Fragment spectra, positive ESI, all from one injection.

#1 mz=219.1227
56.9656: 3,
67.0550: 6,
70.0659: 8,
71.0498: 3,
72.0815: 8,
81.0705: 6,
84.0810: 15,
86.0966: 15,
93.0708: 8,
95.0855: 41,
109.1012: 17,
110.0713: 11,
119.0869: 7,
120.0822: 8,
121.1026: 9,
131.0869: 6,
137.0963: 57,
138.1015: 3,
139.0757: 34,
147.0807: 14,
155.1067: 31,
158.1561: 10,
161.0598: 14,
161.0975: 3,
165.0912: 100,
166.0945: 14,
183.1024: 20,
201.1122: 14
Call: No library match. No confident formula. Neutral losses: H2O to 201.1122, 2 H2O to 183.1024, 3 H2O to 165.0912, CH2O2 + H2O to 155.1067. Small ions: 109.1012 C8H13+, 95.0855 C7H11+, 93.0708 C7H9+, 86.0966 C5H12N+, 84.0810 C5H10N+, 81.0705 C6H9+, 72.0815 C4H10N+, 70.0659 C4H8N+. Often a marker: 86.0966 (leucine or isoleucine immonium); isomers are possible. Elutes at 134 s.

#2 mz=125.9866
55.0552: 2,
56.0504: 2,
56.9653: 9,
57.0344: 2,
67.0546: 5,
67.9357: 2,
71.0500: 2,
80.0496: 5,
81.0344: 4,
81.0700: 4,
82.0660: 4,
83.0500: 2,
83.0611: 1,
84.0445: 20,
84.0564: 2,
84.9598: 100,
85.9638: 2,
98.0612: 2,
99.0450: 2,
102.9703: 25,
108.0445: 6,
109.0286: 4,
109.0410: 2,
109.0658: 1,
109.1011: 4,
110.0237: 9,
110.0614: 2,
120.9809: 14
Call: Reads as calcium adduct ion (CaC3H4NO2+). Estimated probability 0.65. Elutes at 153 s.

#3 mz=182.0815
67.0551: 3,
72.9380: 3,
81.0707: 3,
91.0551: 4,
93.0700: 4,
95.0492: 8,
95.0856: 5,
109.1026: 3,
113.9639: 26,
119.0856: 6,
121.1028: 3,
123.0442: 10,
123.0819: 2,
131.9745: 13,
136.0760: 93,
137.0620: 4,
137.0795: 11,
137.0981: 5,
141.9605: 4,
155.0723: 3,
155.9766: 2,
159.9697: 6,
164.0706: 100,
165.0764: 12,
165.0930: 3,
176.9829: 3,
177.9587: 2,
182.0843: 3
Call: C9H12NO3+; most likely C9H11NO3 as [M+H]+. No structure assigned. Estimated probability 0.90. Elutes at 144 s.

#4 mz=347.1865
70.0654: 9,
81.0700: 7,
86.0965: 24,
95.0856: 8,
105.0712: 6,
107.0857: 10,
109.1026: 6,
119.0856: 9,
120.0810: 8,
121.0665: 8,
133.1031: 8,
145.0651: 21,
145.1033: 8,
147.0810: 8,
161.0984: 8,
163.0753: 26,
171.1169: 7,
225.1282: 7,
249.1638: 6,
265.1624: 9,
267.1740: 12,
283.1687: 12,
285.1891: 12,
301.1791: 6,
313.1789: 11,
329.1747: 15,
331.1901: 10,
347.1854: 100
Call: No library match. No confident formula. Neutral losses: H2O to 329.1747. Small ions: 171.1169 C13H15+, 120.0810 C8H10N+, 119.0856 C9H11+, 107.0857 C8H11+, 95.0856 C7H11+, 86.0965 C5H12N+, 81.0700 C6H9+, 70.0654 C4H8N+. Often a marker: 120.0810 (phenylalanine immonium), 86.0965 (leucine or isoleucine immonium), 70.0654 (proline immonium); isomers are possible. Elutes at 156 s.

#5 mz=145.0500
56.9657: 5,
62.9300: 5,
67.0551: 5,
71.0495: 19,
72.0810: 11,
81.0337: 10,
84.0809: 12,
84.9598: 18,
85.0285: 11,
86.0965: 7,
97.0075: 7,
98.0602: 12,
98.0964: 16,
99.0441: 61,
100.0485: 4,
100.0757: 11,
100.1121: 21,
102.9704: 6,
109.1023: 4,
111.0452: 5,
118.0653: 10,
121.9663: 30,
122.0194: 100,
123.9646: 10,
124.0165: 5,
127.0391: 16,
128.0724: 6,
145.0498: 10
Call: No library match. No confident formula. Neutral losses: H2O to 127.0391, CH2O2 to 99.0441, C2H4O2 to 85.0285, C2H2O3 to 71.0495. Small ions: 85.0285 C4H5O2+. Elutes at 134 s.

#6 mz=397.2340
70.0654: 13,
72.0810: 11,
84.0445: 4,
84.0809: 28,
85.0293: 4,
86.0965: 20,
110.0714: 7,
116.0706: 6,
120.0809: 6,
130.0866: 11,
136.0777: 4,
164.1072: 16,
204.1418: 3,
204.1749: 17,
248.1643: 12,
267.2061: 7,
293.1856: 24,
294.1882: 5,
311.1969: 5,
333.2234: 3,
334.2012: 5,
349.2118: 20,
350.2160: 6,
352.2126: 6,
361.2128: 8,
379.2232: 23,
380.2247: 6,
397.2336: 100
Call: Best ion formula, uncertain: C18H34N2NaO6+. Another ion of the same compound would help confirm this. Estimated probability 0.65. Elutes at 136 s.

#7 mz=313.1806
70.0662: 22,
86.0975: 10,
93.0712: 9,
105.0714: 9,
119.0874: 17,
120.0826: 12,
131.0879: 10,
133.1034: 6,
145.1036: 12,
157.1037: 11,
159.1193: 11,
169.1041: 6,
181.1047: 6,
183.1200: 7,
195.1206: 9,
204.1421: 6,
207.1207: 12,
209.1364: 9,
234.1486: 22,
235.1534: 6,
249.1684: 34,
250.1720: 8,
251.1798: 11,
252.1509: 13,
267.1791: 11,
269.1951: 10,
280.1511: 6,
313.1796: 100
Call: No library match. No confident formula. Small ions: 86.0975 C5H12N+, 70.0662 C4H8N+. Often a marker: 86.0975 (leucine or isoleucine immonium), 70.0662 (proline immonium); isomers are possible. Elutes at 157 s.

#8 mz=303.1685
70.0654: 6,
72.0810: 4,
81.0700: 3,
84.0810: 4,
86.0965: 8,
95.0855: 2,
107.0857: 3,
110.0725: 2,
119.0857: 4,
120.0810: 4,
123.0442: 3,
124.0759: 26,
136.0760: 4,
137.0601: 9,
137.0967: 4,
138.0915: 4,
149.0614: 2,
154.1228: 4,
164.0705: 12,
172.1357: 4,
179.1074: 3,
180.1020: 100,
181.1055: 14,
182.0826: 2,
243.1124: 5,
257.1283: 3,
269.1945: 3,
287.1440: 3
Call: Best ion formula, uncertain: C17H23N2O3+. Estimated probability 0.53. Elutes at 149 s.

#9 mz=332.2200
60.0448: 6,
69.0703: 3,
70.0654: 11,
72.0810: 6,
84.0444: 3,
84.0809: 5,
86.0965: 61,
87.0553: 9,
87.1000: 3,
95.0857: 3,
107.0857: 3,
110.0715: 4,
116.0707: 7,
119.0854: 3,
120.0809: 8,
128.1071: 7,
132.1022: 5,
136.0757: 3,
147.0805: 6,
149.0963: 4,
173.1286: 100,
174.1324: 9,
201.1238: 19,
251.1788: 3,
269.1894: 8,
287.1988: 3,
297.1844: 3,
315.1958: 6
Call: [M+H]+ of C15H29N3O5; a weak lead is Ser-Ile-Leu, CCC(C)C(NC(=O)C(N)CO)C(=O)NC(CC(C)C)C(=O)O or something close to it. Estimated probability 0.51. Elutes at 133 s.

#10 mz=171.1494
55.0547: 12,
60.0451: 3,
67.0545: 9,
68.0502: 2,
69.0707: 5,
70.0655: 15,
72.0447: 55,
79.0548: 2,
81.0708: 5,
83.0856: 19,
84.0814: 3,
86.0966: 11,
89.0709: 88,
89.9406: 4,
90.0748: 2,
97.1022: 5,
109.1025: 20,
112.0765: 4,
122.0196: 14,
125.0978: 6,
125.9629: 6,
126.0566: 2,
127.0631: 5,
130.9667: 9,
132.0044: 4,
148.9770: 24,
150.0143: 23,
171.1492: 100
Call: [M+H]+ of C9H18N2O; best candidate, uncertain: 3-Cyclohexyl-1,1-dimethylurea, CN(C)C(=O)NC1CCCCC1. Estimated probability 0.61. Elutes at 149 s.
Candidates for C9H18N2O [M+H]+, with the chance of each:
  0.61 3-Cyclohexyl-1,1-dimethylurea, CN(C)C(=O)NC1CCCCC1
  0.39 something else

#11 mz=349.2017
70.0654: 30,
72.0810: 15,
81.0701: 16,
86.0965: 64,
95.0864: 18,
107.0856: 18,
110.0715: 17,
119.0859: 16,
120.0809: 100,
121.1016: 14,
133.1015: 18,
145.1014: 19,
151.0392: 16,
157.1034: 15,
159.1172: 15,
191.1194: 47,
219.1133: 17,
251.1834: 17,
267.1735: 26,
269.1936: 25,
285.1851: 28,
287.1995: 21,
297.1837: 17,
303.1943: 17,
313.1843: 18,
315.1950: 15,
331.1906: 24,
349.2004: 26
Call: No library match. No confident formula. Neutral losses: H2O to 331.1906, CH2O2 + H2O to 285.1851. Small ions: 145.1014 C11H13+, 133.1015 C10H13+, 120.0809 C8H10N+, 119.0859 C9H11+, 107.0856 C8H11+, 95.0864 C7H11+, 86.0965 C5H12N+, 70.0654 C4H8N+. Often a marker: 120.0809 (phenylalanine immonium), 86.0965 (leucine or isoleucine immonium), 70.0654 (proline immonium); isomers are possible. Elutes at 154 s.

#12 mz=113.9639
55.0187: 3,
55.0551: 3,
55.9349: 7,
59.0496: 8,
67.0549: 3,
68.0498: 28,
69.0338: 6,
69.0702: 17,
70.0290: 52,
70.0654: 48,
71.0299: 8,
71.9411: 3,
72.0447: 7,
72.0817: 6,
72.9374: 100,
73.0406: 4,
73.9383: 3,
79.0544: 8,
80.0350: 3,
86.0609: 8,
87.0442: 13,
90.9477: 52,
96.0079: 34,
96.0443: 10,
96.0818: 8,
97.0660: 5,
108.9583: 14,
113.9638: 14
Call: Reads as iron adduct ion (FeC2H4NO+). Estimated probability 0.97. Elutes at 150 s.

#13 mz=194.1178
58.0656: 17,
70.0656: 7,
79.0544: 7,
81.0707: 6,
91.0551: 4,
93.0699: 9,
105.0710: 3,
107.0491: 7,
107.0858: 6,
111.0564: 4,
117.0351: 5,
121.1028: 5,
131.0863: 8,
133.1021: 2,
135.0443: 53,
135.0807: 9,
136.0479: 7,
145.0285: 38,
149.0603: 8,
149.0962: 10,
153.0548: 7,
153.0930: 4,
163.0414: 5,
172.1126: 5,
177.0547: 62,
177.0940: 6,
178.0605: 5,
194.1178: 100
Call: Best ion formula, uncertain: C11H16NO2+. Estimated probability 0.79. Elutes at 151 s.
Candidates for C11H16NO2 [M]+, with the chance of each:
  0.16 (4-carboxyphenyl)methyl-trimethylazanium, C[N+](C)(C)Cc1ccc(C(=O)O)cc1
  0.84 something else

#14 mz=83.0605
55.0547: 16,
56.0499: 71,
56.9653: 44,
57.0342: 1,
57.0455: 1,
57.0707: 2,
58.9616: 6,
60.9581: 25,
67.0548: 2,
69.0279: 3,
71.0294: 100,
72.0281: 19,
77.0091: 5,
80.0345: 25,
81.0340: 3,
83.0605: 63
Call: Composition C4H7N2+; not identified further. A better scan would help confirm this. Some main peaks are unassigned, so the spectrum may be mixed. Elutes at 138 s.

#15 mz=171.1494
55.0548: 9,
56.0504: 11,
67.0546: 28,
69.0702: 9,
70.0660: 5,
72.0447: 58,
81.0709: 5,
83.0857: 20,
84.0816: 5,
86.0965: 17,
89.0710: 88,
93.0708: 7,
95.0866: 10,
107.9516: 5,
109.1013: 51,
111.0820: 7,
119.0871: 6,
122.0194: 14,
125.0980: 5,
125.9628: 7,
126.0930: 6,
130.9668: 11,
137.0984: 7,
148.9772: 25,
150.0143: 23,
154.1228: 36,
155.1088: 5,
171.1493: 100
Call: C9H19N2O+; most likely C9H18N2O as [M+H]+. No structure assigned. Estimated probability 0.87. Elutes at 138 s.
Candidates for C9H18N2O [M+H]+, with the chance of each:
  0.10 3-Cyclohexyl-1,1-dimethylurea, CN(C)C(=O)NC1CCCCC1
  0.90 something else

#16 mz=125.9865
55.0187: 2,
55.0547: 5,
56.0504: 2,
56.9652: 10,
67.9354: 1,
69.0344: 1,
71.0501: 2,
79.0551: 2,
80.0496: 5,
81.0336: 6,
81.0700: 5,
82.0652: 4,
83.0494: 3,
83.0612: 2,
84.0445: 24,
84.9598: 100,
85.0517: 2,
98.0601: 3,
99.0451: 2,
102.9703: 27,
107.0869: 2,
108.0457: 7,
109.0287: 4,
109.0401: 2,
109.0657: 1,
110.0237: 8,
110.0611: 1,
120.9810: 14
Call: Reads as calcium adduct ion (CaC3H4NO2+). Estimated probability 0.65. Elutes at 142 s.

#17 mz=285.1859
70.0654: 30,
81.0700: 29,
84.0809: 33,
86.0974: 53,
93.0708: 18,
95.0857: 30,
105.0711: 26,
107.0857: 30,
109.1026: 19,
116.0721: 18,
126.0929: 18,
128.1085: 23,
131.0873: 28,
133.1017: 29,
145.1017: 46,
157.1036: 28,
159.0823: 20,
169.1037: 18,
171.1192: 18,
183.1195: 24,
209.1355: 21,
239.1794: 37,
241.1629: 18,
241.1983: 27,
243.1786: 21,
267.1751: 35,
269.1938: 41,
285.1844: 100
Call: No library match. No confident formula. Neutral losses: H2O to 267.1751, CH2O2 to 239.1794. Small ions: 145.1017 C11H13+, 133.1017 C10H13+, 107.0857 C8H11+, 95.0857 C7H11+, 86.0974 C5H12N+, 84.0809 C5H10N+, 81.0700 C6H9+, 70.0654 C4H8N+. Often a marker: 86.0974 (leucine or isoleucine immonium), 84.0809 (lysine or pipecolate immonium), 70.0654 (proline immonium); isomers are possible. Elutes at 157 s.

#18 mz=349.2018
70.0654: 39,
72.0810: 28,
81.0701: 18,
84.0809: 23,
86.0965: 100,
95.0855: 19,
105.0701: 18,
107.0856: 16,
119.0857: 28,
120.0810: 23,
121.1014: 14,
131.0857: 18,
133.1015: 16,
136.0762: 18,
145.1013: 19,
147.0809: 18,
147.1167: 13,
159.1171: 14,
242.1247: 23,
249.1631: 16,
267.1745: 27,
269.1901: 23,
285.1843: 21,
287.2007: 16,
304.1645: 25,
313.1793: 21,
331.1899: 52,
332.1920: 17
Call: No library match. Ranked ion formulas (unconfirmed): C21H25N4O+ (score 0.43, explains 86%). Neutral losses: H2O to 331.1899, 2 H2O to 313.1793, CH2O2 + H2O to 285.1843. Small ions: 145.1013 C11H13+, 120.0810 C8H10N+, 119.0857 C9H11+, 95.0855 C7H11+, 86.0965 C5H12N+, 84.0809 C5H10N+, 72.0810 C4H10N+, 70.0654 C4H8N+. Often a marker: 120.0810 (phenylalanine immonium), 86.0965 (leucine or isoleucine immonium), 84.0809 (lysine or pipecolate immonium); isomers are possible. Elutes at 142 s.

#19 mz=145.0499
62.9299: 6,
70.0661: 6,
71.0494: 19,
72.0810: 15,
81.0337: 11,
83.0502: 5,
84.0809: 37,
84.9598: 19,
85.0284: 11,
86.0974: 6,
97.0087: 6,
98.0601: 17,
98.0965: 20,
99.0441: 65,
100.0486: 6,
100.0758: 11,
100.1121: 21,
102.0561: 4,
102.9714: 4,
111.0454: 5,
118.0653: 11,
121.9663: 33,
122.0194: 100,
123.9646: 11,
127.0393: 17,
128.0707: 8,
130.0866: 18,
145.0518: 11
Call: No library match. No confident formula. Neutral losses: H2O to 127.0393, CH2O2 to 99.0441, C2H4O2 to 85.0284, C2H2O3 to 71.0494. Small ions: 85.0284 C4H5O2+, 83.0502 C5H7O+. Elutes at 151 s.

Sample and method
Organism or sample type: Mus musculus
Mass spectrometer: Q-Exactive
Preparation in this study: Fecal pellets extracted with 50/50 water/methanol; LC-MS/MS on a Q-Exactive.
Cage: 3
Time: collection 17
Setting: On counter
Extract: 50/50 water/methanol
Genotype: LDLR knockout
Latitude and longitude as deposited: 32.84 N, 117.26 W
Material: feces
Treatment: room air control
Medium: high-fat diet
Dose: 8 weeks
Project: Mouse Fecal Metabolites
Tags: Mouse, Fecal, Feces
